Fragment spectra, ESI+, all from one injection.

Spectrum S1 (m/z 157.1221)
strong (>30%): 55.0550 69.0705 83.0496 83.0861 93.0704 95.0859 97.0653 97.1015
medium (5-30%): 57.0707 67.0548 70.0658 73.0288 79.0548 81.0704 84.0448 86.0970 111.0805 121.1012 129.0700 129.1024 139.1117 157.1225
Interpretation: Mass differences fit H2O to 139.1117, 2 H2O to 121.1012, C2H6O to 111.0805, C2H4O2 to 97.1015. Small ions: 97.1015 C7H13+, 97.0653 C6H9O+, 95.0859 C7H11+, 86.0970 C5H12N+, 84.0448 C4H6NO+, 83.0861 C6H11+, 83.0496 C5H7O+, 81.0704 C6H9+, 73.0288 C3H5O2+, 69.0705 C5H9+, 67.0548 C5H7+, 57.0707 C4H9+, 55.0550 C4H7+. Often a marker: 86.0970 (leucine or isoleucine immonium), 84.0448 (glutamate or glutamine fragment); isomers are possible. Retention 0.1 min.

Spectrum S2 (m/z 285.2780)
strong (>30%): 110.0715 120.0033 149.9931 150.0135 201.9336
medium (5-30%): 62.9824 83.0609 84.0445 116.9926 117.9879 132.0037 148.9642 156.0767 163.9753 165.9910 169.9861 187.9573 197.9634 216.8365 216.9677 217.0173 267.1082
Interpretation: Tentative composition C18H37O2+. Some main peaks are unassigned, so the spectrum may be mixed. Retention 0.2 min.

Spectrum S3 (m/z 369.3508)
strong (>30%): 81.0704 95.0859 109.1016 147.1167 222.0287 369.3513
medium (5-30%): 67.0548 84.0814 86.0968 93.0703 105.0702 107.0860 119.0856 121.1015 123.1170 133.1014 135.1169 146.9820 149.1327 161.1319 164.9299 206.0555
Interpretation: Small ions: 149.1327 C11H17+, 147.1167 C11H15+, 135.1169 C10H15+, 133.1014 C10H13+, 123.1170 C9H15+, 121.1015 C9H13+, 119.0856 C9H11+, 109.1016 C8H13+, 107.0860 C8H11+, 105.0702 C8H9+, 95.0859 C7H11+, 93.0703 C7H9+, 86.0968 C5H12N+, 84.0814 C5H10N+, 81.0704 C6H9+, 67.0548 C5H7+. Often a marker: 86.0968 (leucine or isoleucine immonium), 84.0814 (lysine or pipecolate immonium); isomers are possible. Retention 0.4 min.

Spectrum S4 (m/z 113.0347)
strong (>30%): 70.0293 [C3H4NO+ (HNCO lost)] 113.0347 [precursor]
medium (5-30%): 96.0084 [C4H2NO2+ (NH3 lost)]
weak (<5%): 70.0658 95.0243 [C4H3N2O+ (H2O lost)]
Interpretation: [M+H]+ of C4H4N2O2, probably Uracil, O=c1cc[nH]c(=O)[nH]1. Retention 0.3 min.
Candidates for C4H4N2O2 [M+H]+, with the chance of each: Uracil, O=c1cc[nH]c(=O)[nH]1, p=82% | none of these, p=18%

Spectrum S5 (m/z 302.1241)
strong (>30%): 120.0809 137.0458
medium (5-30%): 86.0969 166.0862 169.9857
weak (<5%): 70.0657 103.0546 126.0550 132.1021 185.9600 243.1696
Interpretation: Small ions: 120.0809 C8H10N+, 86.0969 C5H12N+. Often a marker: 120.0809 (phenylalanine immonium); isomers are possible. Formula candidates: C14H24NO2S2+ (86% of fragment height). Retention 0.4 min.

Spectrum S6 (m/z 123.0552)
strong (>30%): 123.0554 [precursor]
medium (5-30%): 79.0547 80.0500 [C5H6N+ (HNCO lost)] 81.0704 95.0495 96.0448 [C5H6NO+ (HCN lost)]
weak (<5%): 53.0394 [C4H5+ (C2H2N2O lost)] 67.0549 [C5H7+ (CN2O lost)] 78.0345 82.0531 95.0859 105.0337 105.0447 106.0290 [C6H4NO+ (NH3 lost)]
Interpretation: [M+H]+ of C6H6N2O; best candidate, uncertain: Nicotinamide, NC(=O)c1cccnc1. Likely class: Pyridines and derivatives. Retention 0.0 min.
Candidates for C6H6N2O [M+H]+, with the chance of each: Nicotinamide, NC(=O)c1cccnc1, p=61% | none of these, p=39%

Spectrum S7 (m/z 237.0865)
strong (>30%): 94.0656 [C6H8N+] 118.0654 [C8H8N+] 120.1021 136.0758 [C8H10NO+] 146.0600 [C9H8NO+ (C2H5NO3 lost)] 174.0548 [C10H8NO2+ (CH5NO2 lost)] 192.0653 [C10H10NO3+ (CH3NO lost)] 213.9409
medium (5-30%): 84.0813 [C5H10N+] 102.0918 120.0444 [C7H6NO+ from *c1ccccc1NC=O] 139.0391 [C7H7O3+ (C4H6N2O lost)] 148.1121 150.0549 [C8H8NO2+ from *C(=O)c1ccccc1NC=O] 164.0704 [C9H10NO2+ from *CC(=O)c1ccccc1NC=O] 164.9296 172.9523 175.1233 190.9248 202.0499 [C11H8NO3+ (H2O + NH3 lost)] 220.0603 [C11H10NO4+ (NH3 lost)] 237.0879 [precursor]
Interpretation: [M+H]+ of C11H12N2O4, probably Formylkynurenine, NC(CC(=O)c1ccccc1NC=O)C(=O)O. Likely class: Organooxygen compounds. Retention 0.5 min.
Candidates for C11H12N2O4 [M+H]+, with the chance of each: Formylkynurenine, NC(CC(=O)c1ccccc1NC=O)C(=O)O, p=81% | 4-(2-aminophenyl)-2-formamido-4-oxobutanoic acid, Nc1ccccc1C(=O)CC(NC=O)C(=O)O, p=9% | none of these, p=10%

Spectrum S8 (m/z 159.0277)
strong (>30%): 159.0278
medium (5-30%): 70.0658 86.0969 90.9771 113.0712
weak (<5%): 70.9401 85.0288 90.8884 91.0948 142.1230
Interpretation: Small ions: 85.0288 C4H5O2+. Retention 0.3 min.

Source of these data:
Organism: Golden Syrian hamster
Mass spectrometer: Q Exactive Plus
Study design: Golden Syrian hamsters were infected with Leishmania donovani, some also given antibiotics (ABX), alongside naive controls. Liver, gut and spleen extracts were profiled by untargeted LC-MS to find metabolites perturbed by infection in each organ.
Treatment: antibiotics
Method: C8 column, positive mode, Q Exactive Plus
Material: gut
Health: infected with Leishmania donovani
Title: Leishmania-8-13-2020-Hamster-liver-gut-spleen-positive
